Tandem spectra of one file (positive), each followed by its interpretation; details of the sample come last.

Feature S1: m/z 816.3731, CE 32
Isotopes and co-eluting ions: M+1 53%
129.1022;100(C6H13N2O+) 84.0807;36(C5H10N+) 102.0549;30(C4H8NO2+) 816.3727;29(precursor) 240.1346;23(C11H18N3O3+) 84.0444;13(C4H6NO+) 670.3040;12(C28H44N7O12+) 346.2073;8 241.0808;8 130.0499;6(C5H8NO3+)
Annotation: Ion formula probably C33H54N9O15+. RT = 3.5 min

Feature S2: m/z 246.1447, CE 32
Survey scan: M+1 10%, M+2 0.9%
212.0917;100 166.0863;79(C9H12NO2+) 187.1078;63(C8H15N2O3+) 229.1182;58(C10H17N2O4+) 141.1023;55(C7H13N2O+) 87.0553;44(C3H7N2O+) 200.1390;32(C9H18N3O2+) 132.1019;22(C6H14NO2+) 86.0965;22(C5H12N+) 110.0235;20(C5H4NO2+)
Annotation: C10H20N3O4+; most likely C10H19N3O4 as [M+H]+. No structure assigned. Class: Carboxylic acids and derivatives. RT = 3.5 min.
Ranked candidates for C10H19N3O4 [M+H]+: Asparaginyl-Isoleucine, CCC(C)C(NC(=O)C(N)CC(N)=O)C(=O)O 0.18; Asn-Leu, CC(C)CC(NC(=O)C(N)CC(N)=O)C(=O)O 0.04; other 0.78

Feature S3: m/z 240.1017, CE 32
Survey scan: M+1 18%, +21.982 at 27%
240.1017;100(precursor) 60.0210;1 196.1121;1(C14H14N+) 60.0289;1
Annotation: Ion formula probably C15H14NO2+. RT = 3.5 min

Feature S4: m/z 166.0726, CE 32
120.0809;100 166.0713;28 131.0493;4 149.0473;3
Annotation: Ion formula probably C6H8N5O+. Some main peaks are unassigned, so the spectrum may be mixed. The spectrum may be mixed. RT = 3.5 min

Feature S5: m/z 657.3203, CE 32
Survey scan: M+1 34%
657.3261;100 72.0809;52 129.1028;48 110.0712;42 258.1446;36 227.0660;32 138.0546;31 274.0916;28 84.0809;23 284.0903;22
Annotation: Fragments with one fitting formula: 129.1028 C6H13N2O+, 110.0712 C5H8N3+, 84.0809 C5H10N+, 72.0809 C4H10N+. No formula scored well. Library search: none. RT = 3.5 min

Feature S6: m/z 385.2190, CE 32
385.2195;100(precursor) 158.0925;26(C6H12N3O2+) 183.1127;19(C9H15N2O2+) 175.1190;15(C6H15N4O2+) 116.0706;14(C5H10NO2+) 70.0652;11(C4H8N+) 72.0808;6(C4H10N+) 112.0870;5(C5H10N3+) 115.0869;4(C5H11N2O+) 368.1918;4(C16H26N5O5+)
Annotation: C16H29N6O5+; most likely C16H28N6O5 as [M+H]+. No structure assigned. Class: Polypeptides. The spectrum may be mixed. RT = 3.5 min.
Ranked candidates: PyroGlu-Val-Arg, CC(C)C(NC(=O)C1CCC(=O)N1)C(=O)NC(CCCN=C(N)N)C(=O)O as [M+H]+ 0.44; glutamylvalylarginine, CC(C)C(NC(=O)C(N)CCC(=O)O)C(=O)NC(CCCN=C(N)N)C(=O)O as [M+H-H2O]+ 0.13; other 0.43

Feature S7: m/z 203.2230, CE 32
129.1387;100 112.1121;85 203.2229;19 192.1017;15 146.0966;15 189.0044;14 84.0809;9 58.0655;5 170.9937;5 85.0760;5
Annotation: Ion formula probably C10H27N4+. This spectrum alone may not be enough to confirm it. Some main peaks are unassigned, so the spectrum may be mixed. The spectrum may be mixed. RT = 3.5 min

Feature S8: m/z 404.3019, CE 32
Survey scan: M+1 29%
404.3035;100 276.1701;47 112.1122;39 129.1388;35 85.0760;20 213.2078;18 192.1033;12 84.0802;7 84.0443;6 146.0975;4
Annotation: Fragments with one fitting formula: 129.1388 C7H17N2+, 112.1122 C7H14N+, 85.0760 C4H9N2+, 84.0443 C4H6NO+. Candidate ion formulas, none certain: C22H38N5O2+ (score 0.29, explains 70%). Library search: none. RT = 3.5 min

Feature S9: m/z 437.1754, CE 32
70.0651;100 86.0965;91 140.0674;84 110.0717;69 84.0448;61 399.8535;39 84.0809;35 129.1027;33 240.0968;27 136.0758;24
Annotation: Fragments with one fitting formula: 136.0758 C8H10NO+, 129.1027 C6H13N2O+, 110.0717 C5H8N3+, 86.0965 C5H12N+, 84.0809 C5H10N+, 84.0448 C4H6NO+, 70.0651 C4H8N+. No formula scored well. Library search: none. The spectrum may be mixed. RT = 3.6 min

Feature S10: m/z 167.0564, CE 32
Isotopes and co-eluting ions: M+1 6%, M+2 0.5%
167.0564;100(precursor) 110.0350;21(C4H4N3O+) 121.0843;10 120.0807;1 84.9594;1 104.9482;1 106.9640;1
Annotation: [M+H]+ of C6H6N4O2, probably 1-Methylxanthine, Cn1c(=O)[nH]c2nc[nH]c2c1=O. Class: Imidazopyrimidines. RT = 3.6 min.
Ranked candidates for C6H6N4O2 [M+H]+: 1-Methylxanthine, Cn1c(=O)[nH]c2nc[nH]c2c1=O 0.88; other 0.12

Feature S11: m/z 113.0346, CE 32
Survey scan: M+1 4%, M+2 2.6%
113.0347;100(precursor) 70.0288;21(C3H4NO+) 96.0081;14(C4H2NO2+) 95.0236;3(C4H3N2O+)
Annotation: [M+H]+ of C4H4N2O2; probably Uracil, O=c1cc[nH]c(=O)[nH]1 or a near isomer. Class: Diazines. RT = 3.6 min.
Ranked candidates for C4H4N2O2 [M+H]+: Uracil, O=c1cc[nH]c(=O)[nH]1 0.40; other 0.60

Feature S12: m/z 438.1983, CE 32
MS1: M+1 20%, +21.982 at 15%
240.0977;100(C10H14N3O4+) 182.0813;98(C9H12NO3+) 420.1880;93(C19H26N5O6+) 84.0444;82(C4H6NO+) 129.0660;82(C5H9N2O2+) 136.0756;54(C8H10NO+) 128.0818;48(C5H10N3O+) 239.1141;41(C10H15N4O3+) 211.1190;36(C9H15N4O2+) 83.0603;33(C4H7N2+)
Annotation: Tentatively NC(=O)CCC(N)C(=O)NC(CCC(N)=O)C(=O)NC(Cc1ccc(O)cc1)C(=O)O or a related isomer (C19H27N5O7, [M+H]+). RT = 3.6 min.
Ranked candidates for C19H27N5O7 [M+H]+: NC(=O)CCC(N)C(=O)NC(CCC(N)=O)C(=O)NC(Cc1ccc(O)cc1)C(=O)O 0.65; other 0.35

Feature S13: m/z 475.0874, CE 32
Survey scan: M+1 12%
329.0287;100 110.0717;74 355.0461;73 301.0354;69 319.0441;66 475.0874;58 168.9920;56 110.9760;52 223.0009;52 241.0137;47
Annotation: Precursor loses C6H10O4 to 329.0287. Fragments with one fitting formula: 110.0717 C5H8N3+. No formula scored well. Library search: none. RT = 3.6 min

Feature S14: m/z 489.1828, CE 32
102.0551;100(C4H8NO2+) 84.0445;61(C4H6NO+) 148.0605;57(C5H10NO4+) 259.0925;50(C10H15N2O6+) 241.0820;39(C10H13N2O5+) 130.0500;37(C5H8NO3+) 195.0767;26(C9H11N2O3+) 213.0870;21(C9H13N2O4+) 140.0704;18(C7H10NO2+) 324.1191;15(C14H18N3O6+)
Annotation: C19H29N4O11+; most likely C19H28N4O11 as [M+H]+. No structure assigned. The spectrum may be mixed. RT = 3.6 min.
Ranked candidates: CC(O)C(NC(=O)C1CCC(=O)N1)C(=O)NC(CCC(=O)O)C(=O)NC(CCC(=O)O)C(=O)O as [M+H]+ (in silico) 0.08; CC(O)C(NC(=O)C(N)CCC(=O)O)C(=O)NC(CCC(=O)O)C(=O)NC(CCC(=O)O)C(=O)O as [M+H-H2O]+ (in silico) 0.04; other 0.88

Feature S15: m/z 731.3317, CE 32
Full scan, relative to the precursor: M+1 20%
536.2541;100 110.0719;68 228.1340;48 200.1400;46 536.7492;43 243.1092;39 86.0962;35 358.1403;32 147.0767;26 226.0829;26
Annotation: Fragments with one fitting formula: 147.0767 C5H11N2O3+, 86.0962 C5H12N+. No formula scored well. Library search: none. RT = 3.6 min

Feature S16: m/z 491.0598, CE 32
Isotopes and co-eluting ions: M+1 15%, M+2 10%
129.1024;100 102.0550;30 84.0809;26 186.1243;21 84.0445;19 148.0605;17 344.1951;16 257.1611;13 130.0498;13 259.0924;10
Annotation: Fragments with one fitting formula: 148.0605 C5H10NO4+, 130.0498 C5H8NO3+, 129.1024 C6H13N2O+, 102.0550 C4H8NO2+, 84.0809 C5H10N+, 84.0445 C4H6NO+. No formula scored well. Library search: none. RT = 3.6 min

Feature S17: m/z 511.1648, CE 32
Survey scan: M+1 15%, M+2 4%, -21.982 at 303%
511.1645;100(precursor) 382.1223;33(C14H21N3NaO8+) 364.1112;14(C14H19N3NaO7+) 336.1162;8(C13H19N3NaO6+) 164.0823;7(C8H10N3O+) 235.0677;5(C6H11N4O6+) 70.0653;5(C4H8N+) 253.0806;5(C9H14N2NaO5+) 152.0324;4(C5H7NNaO3+) 170.0432;4(C5H9NNaO4+)
Annotation: C19H28N4NaO11+; most likely C19H28N4O11 as [M+Na]+. No structure assigned. This ion alone may not settle the call. RT = 3.6 min

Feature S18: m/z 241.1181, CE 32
197.1288;100(C10H17N2O2+) 136.1122;77(C9H14N+) 180.1024;70(C10H14NO2+) 229.0012;42 84.0806;42(C5H10N+) 134.0966;42(C9H12N+) 84.0446;38(C4H6NO+) 227.0204;37 183.9133;29 86.0968;27(C5H12N+)
Annotation: Ion formula probably C11H17N2O4+. This spectrum alone may not be enough to confirm it. RT = 3.6 min

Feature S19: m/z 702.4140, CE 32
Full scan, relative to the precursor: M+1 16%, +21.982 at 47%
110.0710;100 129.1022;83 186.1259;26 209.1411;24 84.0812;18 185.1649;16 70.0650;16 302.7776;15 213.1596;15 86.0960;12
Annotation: Fragments with one fitting formula: 129.1022 C6H13N2O+, 110.0710 C5H8N3+, 86.0960 C5H12N+, 84.0812 C5H10N+, 70.0650 C4H8N+. No formula scored well. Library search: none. RT = 3.6 min

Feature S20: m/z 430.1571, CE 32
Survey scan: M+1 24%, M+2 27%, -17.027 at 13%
152.0569;100(C5H6N5O+)
Annotation: C16H24N5O9+; most likely C16H23N5O9 as [M+H]+. No structure assigned. RT = 3.6 min

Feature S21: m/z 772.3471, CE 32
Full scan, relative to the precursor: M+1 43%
129.1023;100(C6H13N2O+) 72.0808;97(C4H10N+) 772.3442;66(precursor) 227.0660;45(C9H11N2O5+) 240.1339;44(C11H18N3O3+) 84.0807;41(C5H10N+) 355.1610;38 239.1499;38 262.1394;37(C10H20N3O5+) 383.1556;33
Annotation: C31H50N9O14+; most likely C31H49N9O14 as [M+H]+. No structure assigned. RT = 3.6 min.
Ranked candidates for C31H49N9O14 [M+H]+: CC(C)C(NC(=O)CNC(=O)C(CC(=O)O)NC(=O)C1CCC(=O)N1)C(=O)NC(CCC(N)=O)C(=O)NC(CCCCN)C(=O)NC(CC(=O)O)C(=O)O (in silico) 0.15; other 0.85

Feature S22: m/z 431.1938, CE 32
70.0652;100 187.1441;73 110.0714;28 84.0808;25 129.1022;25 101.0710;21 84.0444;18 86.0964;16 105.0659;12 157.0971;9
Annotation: Fragments with one fitting formula: 157.0971 C7H13N2O2+, 129.1022 C6H13N2O+, 110.0714 C5H8N3+, 105.0659 C3H9N2O2+, 101.0710 C4H9N2O+, 86.0964 C5H12N+, 84.0808 C5H10N+, 84.0444 C4H6NO+, 70.0652 C4H8N+. No formula scored well. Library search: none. The spectrum may be mixed. RT = 3.6 min

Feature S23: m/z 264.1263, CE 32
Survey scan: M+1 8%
264.1251;100(precursor) 85.0284;52(C4H5O2+) 110.0714;22 206.0918;21 159.0918;14 205.0533;11(C8H13O4S+) 75.0263;11(C3H7S+) 246.0819;9 103.0211;8(C4H7OS+) 88.0388;7(C3H6NO2+)
Annotation: Composition C11H22NO4S+; not identified further. Class: Fatty Acyls. This scan alone may not settle the call. RT = 3.6 min.
Ranked candidates for C11H21NO4S [M+H]+: CSCCC(=O)OC(CC(=O)[O-])C[N+](C)(C)C 0.30; other 0.70

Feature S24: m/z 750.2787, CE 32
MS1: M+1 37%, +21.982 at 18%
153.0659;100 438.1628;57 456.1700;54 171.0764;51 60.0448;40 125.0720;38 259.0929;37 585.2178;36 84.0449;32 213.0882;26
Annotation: Fragments with one fitting formula: 171.0764 C7H11N2O3+, 153.0659 C7H9N2O2+, 84.0449 C4H6NO+, 60.0448 C2H6NO+. No formula scored well. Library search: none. RT = 3.6 min

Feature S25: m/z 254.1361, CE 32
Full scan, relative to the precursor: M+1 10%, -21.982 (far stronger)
195.0629;100(C8H12NaO4+) 254.1389;14(precursor) 107.0107;6(C4H4NaO2+) 110.0710;2
Annotation: C11H21NNaO4+; most likely C11H21NO4 as [M+Na]+. No structure assigned. RT = 3.6 min

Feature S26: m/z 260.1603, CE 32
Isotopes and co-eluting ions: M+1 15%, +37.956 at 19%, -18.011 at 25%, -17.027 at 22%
242.1474;100 214.1439;52 243.1332;38(C11H19N2O4+) 197.1286;35(C10H17N2O2+) 86.0965;32(C5H12N+) 132.1020;29(C6H14NO2+) 84.0444;23(C4H6NO+) 83.0605;19(C4H7N2+) 145.0739;13 196.1380;12
Annotation: C11H22N3O4+; most likely C11H21N3O4 as [M+H]+. No structure assigned. Class: Carboxylic acids and derivatives. RT = 3.7 min

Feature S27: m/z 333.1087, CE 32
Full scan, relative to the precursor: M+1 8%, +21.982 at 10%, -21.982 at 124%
333.1084;100(precursor) 139.0841;40(C5H12N2NaO+) 196.0943;11(C8H15NNaO3+) 203.0460;8(C5H12N2NaO3S+) 267.1310;5(C11H20N2NaO4+) 315.0966;3 110.0709;3 224.0902;2(C9H15NNaO4+) 242.0996;2(C9H17NNaO5+) 130.0648;2(C9H8N+)
Annotation: C11H22N2NaO6S+; most likely C11H22N2O6S as [M+Na]+. No structure assigned. Class: Carboxylic acids and derivatives. RT = 3.7 min.
Ranked candidates for C11H22N2O6S [M+Na]+: CC(C)(CO)C(O)C(=O)NCCC(=O)NCCS(=O)O (in silico) 0.22; other 0.78

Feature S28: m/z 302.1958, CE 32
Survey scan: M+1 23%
302.1957;100(precursor) 202.1074;60(C9H16NO4+) 162.0762;18(C6H12NO4+) 145.0493;14(C6H9O4+ (piece *CCOC(=O)CCC(=O)O)) 85.0643;4(C5H9O+) 123.1168;3(C9H15+) 84.0803;3(C5H10N+ tetrahydropyridinium (piperidine type)) 102.0917;2 246.1344;2 202.0630;2
Annotation: [M+H]+ of C15H27NO5, probably CC1(C)CC(O)CC(C)(C)N1CCOC(=O)CCC(=O)O. RT = 3.7 min.
Ranked candidates for C15H27NO5 [M+H]+: CC1(C)CC(O)CC(C)(C)N1CCOC(=O)CCC(=O)O 0.73; other 0.27

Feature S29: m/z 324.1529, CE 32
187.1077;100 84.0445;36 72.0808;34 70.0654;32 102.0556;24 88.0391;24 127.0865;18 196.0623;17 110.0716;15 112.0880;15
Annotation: Fragments with one fitting formula: 127.0865 C6H11N2O+, 110.0716 C5H8N3+, 102.0556 C4H8NO2+, 88.0391 C3H6NO2+, 84.0445 C4H6NO+, 72.0808 C4H10N+, 70.0654 C4H8N+. No formula scored well. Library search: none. RT = 3.7 min

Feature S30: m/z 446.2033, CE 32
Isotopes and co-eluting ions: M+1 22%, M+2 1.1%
156.0769;100(C6H10N3O2+) 110.0714;42(C5H8N3+) 446.2033;23(precursor) 402.1777;21(C19H24N5O5+) 263.1389;15(C14H19N2O3+) 219.1127;12(C12H15N2O2+) 162.0916;11(C10H12NO+) 136.0752;9(C8H10NO+) 70.0651;5(C4H8N+) 187.1440;4(C9H19N2O2+)
Annotation: Ion formula probably C21H28N5O6+. RT = 3.7 min

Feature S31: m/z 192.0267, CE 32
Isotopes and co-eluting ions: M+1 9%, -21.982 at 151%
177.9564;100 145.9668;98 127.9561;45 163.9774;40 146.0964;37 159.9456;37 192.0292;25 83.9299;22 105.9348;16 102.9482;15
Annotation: Composition C7H7NNaO4+; not identified further. This ion alone may not settle the call. Some main peaks are unassigned, so the spectrum may be mixed. RT = 3.7 min

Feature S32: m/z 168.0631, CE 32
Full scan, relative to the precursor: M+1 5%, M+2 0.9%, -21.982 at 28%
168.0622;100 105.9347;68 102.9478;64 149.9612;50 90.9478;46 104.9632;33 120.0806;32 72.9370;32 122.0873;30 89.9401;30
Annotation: Likely inorganic or metal-containing ion. RT = 3.7 min

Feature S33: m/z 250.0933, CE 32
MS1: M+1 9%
136.0619;100(C5H6N5+) 250.0932;28(precursor) 217.9878;2
Annotation: Ion formula probably C10H12N5O3+. RT = 3.7 min.
Ranked candidates for C10H11N5O3 [M+H]+: Nc1ncnc2c1ncn2C1OC(CO)C2OC21 0.08; 2-(6-aminopurin-9-yl)-5-methylideneoxolane-3,4-diol, C=C1OC(n2cnc3c(N)ncnc32)C(O)C1O 0.05; 3-(6-aminopurin-9-yl)-2-oxabicyclo[3.1.0]hexane-4,6-diol, Nc1ncnc2c1ncn2C1OC2C(O)C2C1O 0.04; other 0.83

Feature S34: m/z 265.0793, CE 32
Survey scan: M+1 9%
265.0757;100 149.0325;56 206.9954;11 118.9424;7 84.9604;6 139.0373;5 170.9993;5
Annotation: Candidate ion formulas, none certain: C10H14N2NaO5+ (score 0.11, explains 48%). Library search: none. RT = 3.7 min

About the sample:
Species: Homo sapiens
Mass spectrometer: Thermo Q Exactive HF-X Orbitrap
Preparation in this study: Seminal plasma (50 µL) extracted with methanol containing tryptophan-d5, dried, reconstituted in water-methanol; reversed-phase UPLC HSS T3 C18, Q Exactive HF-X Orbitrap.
Sample metadata: birth outcome: Live birth; clinical group: normal semen quality; material: seminal plasma; chromatography: Reversed phase; Acquity UPLC HSS T3 C18 (100 x 2.1mm, 1.8um)
Data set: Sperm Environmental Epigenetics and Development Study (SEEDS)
